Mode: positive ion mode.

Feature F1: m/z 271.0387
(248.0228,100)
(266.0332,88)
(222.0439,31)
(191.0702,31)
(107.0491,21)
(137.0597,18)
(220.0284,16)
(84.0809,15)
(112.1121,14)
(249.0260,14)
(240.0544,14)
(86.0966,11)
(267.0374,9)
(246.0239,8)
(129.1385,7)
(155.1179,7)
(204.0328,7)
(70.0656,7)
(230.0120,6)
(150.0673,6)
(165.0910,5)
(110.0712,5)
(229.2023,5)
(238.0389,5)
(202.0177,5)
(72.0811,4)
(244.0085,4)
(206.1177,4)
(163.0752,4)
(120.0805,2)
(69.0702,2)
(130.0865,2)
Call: Fragments with one fitting formula: 70.0656 C4H8N+. RT 2.0 min.

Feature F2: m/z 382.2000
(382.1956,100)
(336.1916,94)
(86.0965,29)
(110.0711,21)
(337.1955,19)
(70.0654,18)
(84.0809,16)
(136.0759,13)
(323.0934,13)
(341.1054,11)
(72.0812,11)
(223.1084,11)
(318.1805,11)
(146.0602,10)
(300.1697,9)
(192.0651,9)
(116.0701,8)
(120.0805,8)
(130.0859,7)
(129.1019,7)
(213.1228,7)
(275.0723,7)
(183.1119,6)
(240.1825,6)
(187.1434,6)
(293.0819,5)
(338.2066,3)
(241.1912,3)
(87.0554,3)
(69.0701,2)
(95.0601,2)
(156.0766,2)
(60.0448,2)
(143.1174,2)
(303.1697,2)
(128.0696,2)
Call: C18H28N3O6+; most likely C18H27N3O6 as [M+H]+. No structure assigned. A better scan would help confirm this. RT 1.9 min.

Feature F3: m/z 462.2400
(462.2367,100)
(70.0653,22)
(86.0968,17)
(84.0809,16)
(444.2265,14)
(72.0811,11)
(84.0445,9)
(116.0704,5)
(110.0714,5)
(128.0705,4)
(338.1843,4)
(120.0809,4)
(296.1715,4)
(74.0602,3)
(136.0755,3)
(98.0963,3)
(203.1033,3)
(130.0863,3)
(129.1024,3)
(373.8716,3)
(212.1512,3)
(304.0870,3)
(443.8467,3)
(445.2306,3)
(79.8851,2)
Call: Fragments with one fitting formula: 86.0968 C5H12N+, 84.0809 C5H10N+, 70.0653 C4H8N+. Possible markers: 86.0968 (leucine or isoleucine immonium), 84.0809 (lysine or pipecolate immonium), 70.0653 (proline immonium). Tentative formulas, best first: C27H32N3O4+ (97% of fragment height). RT 1.7 min.

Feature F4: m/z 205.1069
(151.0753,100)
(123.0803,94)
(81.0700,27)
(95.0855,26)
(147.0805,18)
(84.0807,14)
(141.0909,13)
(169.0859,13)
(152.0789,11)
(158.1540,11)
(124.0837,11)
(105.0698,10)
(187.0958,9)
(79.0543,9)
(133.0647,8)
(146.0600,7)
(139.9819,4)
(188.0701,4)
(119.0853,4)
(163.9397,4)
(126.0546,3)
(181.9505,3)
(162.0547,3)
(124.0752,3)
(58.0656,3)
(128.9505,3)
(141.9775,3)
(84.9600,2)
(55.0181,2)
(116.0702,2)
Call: Precursor loses 2 H2O to 169.0859, 3 H2O to 151.0753, CH2O2 + H2O to 141.0909. Fragments with one fitting formula: 95.0855 C7H11+, 84.0807 C5H10N+, 81.0700 C6H9+. RT 1.8 min.

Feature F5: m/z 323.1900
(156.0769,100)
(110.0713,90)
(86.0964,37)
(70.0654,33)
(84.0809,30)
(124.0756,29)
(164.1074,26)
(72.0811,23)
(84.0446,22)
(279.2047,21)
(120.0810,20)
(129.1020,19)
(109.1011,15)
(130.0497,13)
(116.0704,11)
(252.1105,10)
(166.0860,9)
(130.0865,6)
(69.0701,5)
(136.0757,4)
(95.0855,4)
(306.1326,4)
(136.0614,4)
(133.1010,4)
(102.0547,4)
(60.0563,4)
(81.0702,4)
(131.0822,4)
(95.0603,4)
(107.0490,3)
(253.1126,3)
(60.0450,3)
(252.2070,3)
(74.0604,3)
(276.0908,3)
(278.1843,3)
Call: Fragments with one fitting formula: 86.0964 C5H12N+, 84.0809 C5H10N+, 70.0654 C4H8N+. Possible markers: 86.0964 (leucine or isoleucine immonium), 84.0809 (lysine or pipecolate immonium), 70.0654 (proline immonium). RT 2.0 min.

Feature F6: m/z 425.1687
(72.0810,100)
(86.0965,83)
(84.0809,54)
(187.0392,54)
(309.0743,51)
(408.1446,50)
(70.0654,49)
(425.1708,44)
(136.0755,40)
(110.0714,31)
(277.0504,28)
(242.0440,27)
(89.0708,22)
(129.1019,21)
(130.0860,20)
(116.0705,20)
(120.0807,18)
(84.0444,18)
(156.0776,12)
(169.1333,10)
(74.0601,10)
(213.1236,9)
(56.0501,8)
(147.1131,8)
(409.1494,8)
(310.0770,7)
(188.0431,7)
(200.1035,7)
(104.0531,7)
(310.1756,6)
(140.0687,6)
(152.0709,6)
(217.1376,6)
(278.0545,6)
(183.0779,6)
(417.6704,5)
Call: Precursor loses NH3 to 408.1446. Best ion formula, uncertain: C23H25N2O6+. Another ion of the same compound would help confirm this. RT 2.0 min.

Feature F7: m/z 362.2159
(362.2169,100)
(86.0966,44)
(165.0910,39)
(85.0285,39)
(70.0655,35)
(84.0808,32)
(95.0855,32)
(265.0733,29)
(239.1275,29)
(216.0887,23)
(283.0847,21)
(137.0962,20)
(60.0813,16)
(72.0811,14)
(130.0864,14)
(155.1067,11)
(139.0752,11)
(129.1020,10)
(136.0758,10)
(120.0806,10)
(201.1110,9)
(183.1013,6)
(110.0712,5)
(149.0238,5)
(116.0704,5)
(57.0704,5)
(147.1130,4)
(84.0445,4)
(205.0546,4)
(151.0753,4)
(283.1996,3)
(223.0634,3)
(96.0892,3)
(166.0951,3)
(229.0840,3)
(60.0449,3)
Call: Likely the lipid CAR 10:1;O3 (C17H31NO7, [M+H]+). RT 1.8 min.

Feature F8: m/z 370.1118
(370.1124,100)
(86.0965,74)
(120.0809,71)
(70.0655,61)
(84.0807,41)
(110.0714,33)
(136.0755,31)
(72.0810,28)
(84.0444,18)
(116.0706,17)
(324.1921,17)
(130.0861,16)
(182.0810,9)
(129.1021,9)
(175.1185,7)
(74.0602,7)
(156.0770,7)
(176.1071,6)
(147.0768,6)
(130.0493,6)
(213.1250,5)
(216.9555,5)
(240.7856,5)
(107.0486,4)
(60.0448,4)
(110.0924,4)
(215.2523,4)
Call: Fragments with one fitting formula: 120.0809 C8H10N+, 86.0965 C5H12N+, 70.0655 C4H8N+. Possible markers: 120.0809 (phenylalanine immonium), 86.0965 (leucine or isoleucine immonium), 70.0655 (proline immonium). RT 1.8 min.

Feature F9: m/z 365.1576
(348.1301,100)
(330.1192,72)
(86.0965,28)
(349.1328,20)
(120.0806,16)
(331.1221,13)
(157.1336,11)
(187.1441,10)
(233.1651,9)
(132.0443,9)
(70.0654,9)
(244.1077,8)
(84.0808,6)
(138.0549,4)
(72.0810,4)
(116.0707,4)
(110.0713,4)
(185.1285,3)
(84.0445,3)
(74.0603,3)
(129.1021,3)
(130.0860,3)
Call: Precursor loses NH3 to 348.1301, H2O + NH3 to 330.1192. Fragments with one fitting formula: 120.0806 C8H10N+, 86.0965 C5H12N+, 70.0654 C4H8N+. Possible markers: 120.0806 (phenylalanine immonium), 86.0965 (leucine or isoleucine immonium). Tentative formulas, best first: C18H22N4NaO3+ (88% of fragment height). RT 1.8 min.

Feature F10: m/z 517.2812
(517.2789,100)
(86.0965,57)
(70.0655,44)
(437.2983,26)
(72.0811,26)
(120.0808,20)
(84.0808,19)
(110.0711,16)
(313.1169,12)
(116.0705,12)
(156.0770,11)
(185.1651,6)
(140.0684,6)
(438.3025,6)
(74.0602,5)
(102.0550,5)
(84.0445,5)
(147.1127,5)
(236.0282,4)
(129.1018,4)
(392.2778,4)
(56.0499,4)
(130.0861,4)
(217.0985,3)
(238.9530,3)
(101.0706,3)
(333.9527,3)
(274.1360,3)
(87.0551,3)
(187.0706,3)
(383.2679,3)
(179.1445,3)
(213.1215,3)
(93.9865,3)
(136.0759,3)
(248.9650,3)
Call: Fragments with one fitting formula: 86.0965 C5H12N+, 72.0811 C4H10N+, 70.0655 C4H8N+. Possible markers: 86.0965 (leucine or isoleucine immonium), 70.0655 (proline immonium). RT 2.0 min.

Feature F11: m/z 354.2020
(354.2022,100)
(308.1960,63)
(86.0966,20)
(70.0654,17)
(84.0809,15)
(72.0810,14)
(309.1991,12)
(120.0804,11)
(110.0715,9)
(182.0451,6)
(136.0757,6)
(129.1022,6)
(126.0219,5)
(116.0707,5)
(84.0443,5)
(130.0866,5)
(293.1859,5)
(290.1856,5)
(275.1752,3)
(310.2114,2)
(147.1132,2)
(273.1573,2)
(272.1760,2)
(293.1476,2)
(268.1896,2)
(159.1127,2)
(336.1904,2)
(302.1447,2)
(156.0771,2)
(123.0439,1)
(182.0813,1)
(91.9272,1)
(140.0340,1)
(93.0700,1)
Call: Precursor loses CH2O2 to 308.1960. Best ion formula, uncertain: C15H29N3NaO5+. Another ion of the same compound would help confirm this. RT 1.9 min.

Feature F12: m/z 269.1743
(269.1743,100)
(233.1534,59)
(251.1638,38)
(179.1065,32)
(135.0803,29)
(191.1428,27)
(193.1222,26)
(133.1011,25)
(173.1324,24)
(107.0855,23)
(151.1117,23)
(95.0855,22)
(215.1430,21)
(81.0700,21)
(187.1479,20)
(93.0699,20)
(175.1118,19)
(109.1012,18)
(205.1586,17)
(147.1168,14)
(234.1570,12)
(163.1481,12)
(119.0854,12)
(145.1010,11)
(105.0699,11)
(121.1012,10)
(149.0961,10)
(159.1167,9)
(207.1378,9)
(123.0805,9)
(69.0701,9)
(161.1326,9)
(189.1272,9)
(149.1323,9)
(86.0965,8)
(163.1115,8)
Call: Precursor loses H2O to 251.1638, 2 H2O to 233.1534, 3 H2O to 215.1430, CH2O2 + H2O to 205.1586. Fragments with one fitting formula: 133.1011 C10H13+, 107.0855 C8H11+, 95.0855 C7H11+. RT 1.9 min.

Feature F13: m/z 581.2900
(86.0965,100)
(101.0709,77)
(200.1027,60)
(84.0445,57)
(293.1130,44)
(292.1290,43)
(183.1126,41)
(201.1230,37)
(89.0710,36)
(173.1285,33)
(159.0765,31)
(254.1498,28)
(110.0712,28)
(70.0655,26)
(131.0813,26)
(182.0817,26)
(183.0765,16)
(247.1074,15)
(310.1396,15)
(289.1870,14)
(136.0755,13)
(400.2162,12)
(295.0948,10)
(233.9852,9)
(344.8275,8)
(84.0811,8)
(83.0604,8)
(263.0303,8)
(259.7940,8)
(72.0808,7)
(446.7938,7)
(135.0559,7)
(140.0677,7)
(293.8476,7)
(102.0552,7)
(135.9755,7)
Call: Fragments with one fitting formula: 101.0709 C4H9N2O+, 86.0965 C5H12N+, 84.0445 C4H6NO+. Possible markers: 86.0965 (leucine or isoleucine immonium), 84.0445 (glutamate or glutamine fragment). RT 1.8 min.

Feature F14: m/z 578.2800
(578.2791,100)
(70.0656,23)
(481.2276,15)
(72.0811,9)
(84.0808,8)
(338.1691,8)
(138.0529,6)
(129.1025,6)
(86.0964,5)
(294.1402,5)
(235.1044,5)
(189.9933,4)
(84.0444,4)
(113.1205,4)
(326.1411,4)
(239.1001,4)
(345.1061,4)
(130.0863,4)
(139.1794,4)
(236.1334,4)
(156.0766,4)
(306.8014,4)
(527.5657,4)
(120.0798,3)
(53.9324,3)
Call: C25H41N5NaO9+; most likely C25H41N5O9 as [M+Na]+. No structure assigned. A better scan would help confirm this. RT 1.8 min.

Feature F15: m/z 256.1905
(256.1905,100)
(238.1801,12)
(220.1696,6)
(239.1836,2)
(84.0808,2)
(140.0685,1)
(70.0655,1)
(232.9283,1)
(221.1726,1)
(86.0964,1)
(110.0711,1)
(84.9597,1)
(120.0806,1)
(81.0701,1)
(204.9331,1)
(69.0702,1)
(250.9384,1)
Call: Precursor loses H2O to 238.1801, 2 H2O to 220.1696. C14H26NO3+; most likely C14H25NO3 as [M+H]+. No structure assigned. RT 1.7 min.

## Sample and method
Organism: Mus musculus
MS platform: Q Exactive
Preparation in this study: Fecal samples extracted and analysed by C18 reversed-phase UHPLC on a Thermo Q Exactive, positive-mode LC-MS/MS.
Treatment: control (no sleep disruption)
Strain: C57BL/6N
Medium: regular chow diet
Material: feces
Time: before sleep disruption
Latitude and longitude as deposited: 42.06 N, 87.67 W
Method: C18 RP UHPLC, Q Exactive, positive mode
Data set: ONR MouseStudy
Keywords: Sleep Disruption
